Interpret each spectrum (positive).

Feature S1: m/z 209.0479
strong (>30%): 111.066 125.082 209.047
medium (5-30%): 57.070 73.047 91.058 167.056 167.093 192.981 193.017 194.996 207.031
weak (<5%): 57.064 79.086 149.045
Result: Reads as siloxane background ion. This scan alone may not settle the call. Confidence 0.93. RT 14 s.

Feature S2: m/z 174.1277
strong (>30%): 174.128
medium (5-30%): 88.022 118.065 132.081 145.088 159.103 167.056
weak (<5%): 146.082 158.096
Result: Composition C12H16N+; not identified further. This scan alone may not settle the call. Confidence 0.98. RT 12 s.
Possible structures for C12H15N [M+H]+ (probability): 2,2,4-Trimethyl-1,2-dihydroquinoline, CC1=CC(C)(C)Nc2ccccc21 34%; none of these 66%
Assigned peaks: 174.128 C12H16N+ precursor; 158.096 C11H12N+ (loss of CH4); 145.088 C10H11N+•; 132.081 C9H10N+ (loss of C3H6); 118.065 C8H8N+ (loss of C4H8)

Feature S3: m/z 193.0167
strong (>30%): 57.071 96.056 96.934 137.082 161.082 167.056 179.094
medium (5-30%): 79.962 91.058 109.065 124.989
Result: Reads as siloxane background ion. This scan alone may not settle the call. Confidence 0.93. RT 16 s.

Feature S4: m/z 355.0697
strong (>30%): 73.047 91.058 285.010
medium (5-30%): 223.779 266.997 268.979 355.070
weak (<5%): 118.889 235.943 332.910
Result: Reads as siloxane background ion. Confidence 0.95. RT 6 s.

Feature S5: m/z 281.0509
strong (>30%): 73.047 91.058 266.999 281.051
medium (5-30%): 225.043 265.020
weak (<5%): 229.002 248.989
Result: Reads as siloxane background ion. Confidence 0.95. RT 14 s.

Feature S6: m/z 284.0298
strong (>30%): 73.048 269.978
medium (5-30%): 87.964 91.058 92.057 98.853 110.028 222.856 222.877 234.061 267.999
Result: Reads as inorganic or metal-containing ion. This scan alone may not settle the call. Confidence 0.78. RT 16 s.

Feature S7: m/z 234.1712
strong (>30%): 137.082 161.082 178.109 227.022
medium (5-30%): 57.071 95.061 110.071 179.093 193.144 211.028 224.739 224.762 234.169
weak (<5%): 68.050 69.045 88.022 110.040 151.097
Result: Likely formula C12H19N5 ([M+H]+, ion C12H20N5+). Confidence 0.74. RT 17 s.
Assigned peaks: 178.109 C8H12N5+ (loss of C4H8); 161.082 C8H9N4+ (loss of C4H11N); 137.082 C6H9N4+ (loss of C6H11N); 110.071 C5H8N3+; 95.061 C5H7N2+; 69.045 C3H5N2+; 68.050 C4H6N+; 57.071 C4H9+

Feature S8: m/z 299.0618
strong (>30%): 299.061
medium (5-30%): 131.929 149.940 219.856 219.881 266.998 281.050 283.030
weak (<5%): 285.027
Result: Reads as inorganic or metal-containing ion. This scan alone may not settle the call. Confidence 0.78. RT 19 s.

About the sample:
Source given for the study: environmental samples
MS platform: Q Exactive
Study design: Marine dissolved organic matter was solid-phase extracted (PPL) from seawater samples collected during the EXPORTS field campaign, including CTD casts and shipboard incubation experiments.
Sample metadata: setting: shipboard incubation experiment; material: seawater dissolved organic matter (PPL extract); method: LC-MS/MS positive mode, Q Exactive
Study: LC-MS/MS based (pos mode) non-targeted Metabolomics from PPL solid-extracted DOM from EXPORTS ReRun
